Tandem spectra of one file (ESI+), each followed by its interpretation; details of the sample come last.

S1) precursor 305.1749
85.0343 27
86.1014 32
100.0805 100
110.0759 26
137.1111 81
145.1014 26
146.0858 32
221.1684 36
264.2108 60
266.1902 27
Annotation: Tentative composition C13H25N2O6+. This scan alone may not settle the call. Much of the strong signal is not assigned to this ion. It comes off at 155 s.

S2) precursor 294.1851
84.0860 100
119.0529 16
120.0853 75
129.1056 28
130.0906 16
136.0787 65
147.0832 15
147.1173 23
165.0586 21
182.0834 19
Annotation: Tentative composition C15H24N3O3+. Much of the strong signal is not assigned to this ion. It comes off at 54 s.

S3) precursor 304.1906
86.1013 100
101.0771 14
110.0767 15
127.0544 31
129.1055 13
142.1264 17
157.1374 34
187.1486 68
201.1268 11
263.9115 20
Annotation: Likely formula C13H25N3O5 ([M+H]+, ion C13H26N3O5+). Much of the strong signal is not assigned to this ion. It comes off at 79 s.

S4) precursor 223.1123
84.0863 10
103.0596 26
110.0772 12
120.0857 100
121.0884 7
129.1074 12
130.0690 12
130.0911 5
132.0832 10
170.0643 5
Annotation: Tentative formulas, best first: C8H19N2O3S+ 0.11. It comes off at 74 s.

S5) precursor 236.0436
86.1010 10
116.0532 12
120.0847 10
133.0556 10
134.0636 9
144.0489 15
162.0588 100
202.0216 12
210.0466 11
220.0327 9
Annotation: Tentative formulas, best first: C8H14NO3S2+ 0.11. It comes off at 165 s.

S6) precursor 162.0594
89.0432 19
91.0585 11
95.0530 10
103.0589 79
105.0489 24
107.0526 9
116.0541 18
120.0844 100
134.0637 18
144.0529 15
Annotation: Tentative composition C6H12NO2S+. This scan alone may not settle the call. It comes off at 52 s.

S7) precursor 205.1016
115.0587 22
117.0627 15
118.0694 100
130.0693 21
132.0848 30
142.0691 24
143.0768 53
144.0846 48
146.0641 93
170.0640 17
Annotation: Likely formula C11H12N2O2 ([M+H]+, ion C11H13N2O2+). Much of the strong signal is not assigned to this ion. It comes off at 107 s.

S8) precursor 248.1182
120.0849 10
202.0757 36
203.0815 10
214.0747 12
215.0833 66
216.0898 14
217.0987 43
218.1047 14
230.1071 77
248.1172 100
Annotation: Precursor loses H2O to 230.1071, C2H6O to 202.0757. It comes off at 158 s.

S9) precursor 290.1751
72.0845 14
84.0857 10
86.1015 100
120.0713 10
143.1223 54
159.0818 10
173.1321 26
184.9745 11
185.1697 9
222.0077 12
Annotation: Tentative composition C12H24N3O5+. This scan alone may not settle the call. Much of the strong signal is not assigned to this ion. It comes off at 79 s.

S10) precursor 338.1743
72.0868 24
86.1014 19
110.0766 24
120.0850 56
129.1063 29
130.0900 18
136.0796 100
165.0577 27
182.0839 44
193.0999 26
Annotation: Likely formula C16H23N3O5 ([M+H]+, ion C16H24N3O5+). Much of the strong signal is not assigned to this ion. It comes off at 162 s.

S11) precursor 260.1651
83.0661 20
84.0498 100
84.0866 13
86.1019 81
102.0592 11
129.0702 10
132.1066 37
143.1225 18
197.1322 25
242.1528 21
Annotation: Tentative composition C11H22N3O4+. This scan alone may not settle the call. Much of the strong signal is not assigned to this ion. It comes off at 71 s.

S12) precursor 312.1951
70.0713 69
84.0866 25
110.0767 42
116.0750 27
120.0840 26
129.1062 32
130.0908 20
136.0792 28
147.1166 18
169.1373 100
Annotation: Unknown. It comes off at 154 s.

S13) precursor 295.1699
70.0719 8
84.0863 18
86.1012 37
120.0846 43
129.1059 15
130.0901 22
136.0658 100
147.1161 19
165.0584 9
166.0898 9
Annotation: Tentative composition C15H23N2O4+. This scan alone may not settle the call. Much of the strong signal is not assigned to this ion. It comes off at 157 s.

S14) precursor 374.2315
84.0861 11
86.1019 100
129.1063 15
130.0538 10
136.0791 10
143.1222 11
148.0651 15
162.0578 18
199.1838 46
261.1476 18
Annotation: Tentative composition C17H32N3O6+. Much of the strong signal is not assigned to this ion. It comes off at 163 s.

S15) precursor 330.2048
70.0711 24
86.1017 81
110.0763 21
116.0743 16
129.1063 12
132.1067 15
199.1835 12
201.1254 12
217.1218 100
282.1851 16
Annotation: Likely formula C15H27N3O5 ([M+H]+, ion C15H28N3O5+). Much of the strong signal is not assigned to this ion. It comes off at 159 s.

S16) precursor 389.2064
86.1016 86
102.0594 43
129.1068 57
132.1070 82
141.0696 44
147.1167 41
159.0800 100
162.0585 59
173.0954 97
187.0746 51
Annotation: Likely formula C16H28N4O7 ([M+H]+, ion C16H29N4O7+). This scan alone may not settle the call. It comes off at 163 s.
Ranked candidates for C16H28N4O7 [M+H]+: Gln-Glu-Ile, CCC(C)C(NC(=O)C(CCC(=O)O)NC(=O)C(N)CCC(N)=O)C(=O)O: 5%; Gln-Glu-Leu, CC(C)CC(NC(=O)C(CCC(=O)O)NC(=O)C(N)CCC(N)=O)C(=O)O: 4%; Glu-Gln-Leu, CC(C)CC(NC(=O)C(CCC(N)=O)NC(=O)C(N)CCC(=O)O)C(=O)O: 3%; something else: 88%
Peak assignments: 147.1167 = C11H15+; 141.0696 = C11H9+

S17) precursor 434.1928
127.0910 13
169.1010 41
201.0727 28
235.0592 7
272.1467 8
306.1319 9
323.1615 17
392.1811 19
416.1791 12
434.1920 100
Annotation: Likely formula C17H31N5O4S2 ([M+H]+, ion C17H32N5O4S2+). Likely class: Carboxylic acids and derivatives. It comes off at 61 s.
Peak assignments: 434.1920 = C17H32N5O4S2+ (precursor); 416.1791 = C17H30N5O3S2+ (loss of H2O); 392.1811 = C15H30N5O3S2+ (loss of C2H2O); 323.1615 = C12H27N4O2S2+ (loss of C5H5NO2); 272.1467 = C12H22N3O2S+ (loss of C5H10N2O2S); 169.1010 = C13H13+

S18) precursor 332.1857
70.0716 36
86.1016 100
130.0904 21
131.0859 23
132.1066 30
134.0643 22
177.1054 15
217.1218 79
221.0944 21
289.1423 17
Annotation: Tentative composition C19H26NO4+. This scan alone may not settle the call. Much of the strong signal is not assigned to this ion. It comes off at 161 s.

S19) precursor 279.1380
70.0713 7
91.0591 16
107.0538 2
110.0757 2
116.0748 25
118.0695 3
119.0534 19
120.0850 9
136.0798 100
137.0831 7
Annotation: Tentative composition C14H19N2O4+. This scan alone may not settle the call. Much of the strong signal is not assigned to this ion. It comes off at 140 s.

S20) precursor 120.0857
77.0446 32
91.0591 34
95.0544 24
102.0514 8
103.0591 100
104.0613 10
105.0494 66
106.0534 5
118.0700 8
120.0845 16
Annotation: Tentative composition C5H14NS+. This spectrum alone may not be enough to confirm it. It comes off at 56 s.
Peak assignments: 120.0845 = C5H14NS+ (precursor); 103.0591 = C5H11S+ (loss of NH3); 91.0591 = C4H11S+ (loss of CH3N)

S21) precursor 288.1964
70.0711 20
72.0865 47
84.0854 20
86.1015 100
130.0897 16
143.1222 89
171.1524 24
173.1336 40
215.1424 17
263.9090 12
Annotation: Tentative composition C13H26N3O4+. This scan alone may not settle the call. Much of the strong signal is not assigned to this ion. It comes off at 76 s.

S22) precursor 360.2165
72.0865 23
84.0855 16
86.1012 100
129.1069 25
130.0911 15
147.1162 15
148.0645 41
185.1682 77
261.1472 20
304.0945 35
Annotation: Tentative composition C16H30N3O6+. This scan alone may not settle the call. Much of the strong signal is not assigned to this ion. It comes off at 142 s.

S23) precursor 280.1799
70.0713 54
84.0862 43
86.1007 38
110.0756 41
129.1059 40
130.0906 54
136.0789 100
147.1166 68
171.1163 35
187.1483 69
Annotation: Unassigned. It comes off at 150 s.

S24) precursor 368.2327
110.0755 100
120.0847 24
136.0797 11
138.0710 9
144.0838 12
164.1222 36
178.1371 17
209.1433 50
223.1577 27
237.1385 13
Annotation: Composition C17H30N5O4+; not identified further. Much of the strong signal is not assigned to this ion. It comes off at 150 s.

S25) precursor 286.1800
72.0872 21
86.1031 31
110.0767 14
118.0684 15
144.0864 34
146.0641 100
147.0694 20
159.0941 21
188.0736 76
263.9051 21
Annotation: Tentative composition C13H24N3O4+. Another ion of the same compound would help confirm this. Much of the strong signal is not assigned to this ion. It comes off at 80 s.

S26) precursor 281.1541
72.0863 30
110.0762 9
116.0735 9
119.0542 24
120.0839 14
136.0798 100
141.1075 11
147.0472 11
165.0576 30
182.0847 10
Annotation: Likely formula C14H20N2O4 ([M+H]+, ion C14H21N2O4+). Much of the strong signal is not assigned to this ion. It comes off at 91 s.

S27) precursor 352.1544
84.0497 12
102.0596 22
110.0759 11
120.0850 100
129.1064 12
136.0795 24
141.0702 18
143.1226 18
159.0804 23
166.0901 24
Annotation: Likely formula C16H21N3O6 ([M+H]+, ion C16H22N3O6+). Much of the strong signal is not assigned to this ion. It comes off at 162 s.

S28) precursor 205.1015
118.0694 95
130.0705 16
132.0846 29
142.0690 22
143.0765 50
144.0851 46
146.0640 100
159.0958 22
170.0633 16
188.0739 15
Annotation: Likely formula C11H12N2O2 ([M+H]+, ion C11H13N2O2+). Much of the strong signal is not assigned to this ion. It comes off at 140 s.

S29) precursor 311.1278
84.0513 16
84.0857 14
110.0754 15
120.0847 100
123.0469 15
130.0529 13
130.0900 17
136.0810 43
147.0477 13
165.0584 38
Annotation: Tentative composition C14H19N2O6+. Much of the strong signal is not assigned to this ion. It comes off at 81 s.

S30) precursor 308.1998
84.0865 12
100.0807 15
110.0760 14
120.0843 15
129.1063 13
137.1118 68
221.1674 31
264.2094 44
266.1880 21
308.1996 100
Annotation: Tentative composition C16H26N3O3+. This scan alone may not settle the call. It comes off at 152 s.

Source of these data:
Species: Mus musculus
MS platform: impact
Latitude and longitude as deposited: 32.84 N, 117.26 W
Treatment: Trypanosoma cruzi infection (CL+Luc)
Health: Chagas disease (infected)
Material: feces
Infection phase: post
Time: day 17 post-infection
Extract: 50% methanol
Method: LC-MS C18 positive ESI, maXis Impact
Keywords: Chagas, fecal, Trypanosoma cruzi
Accession: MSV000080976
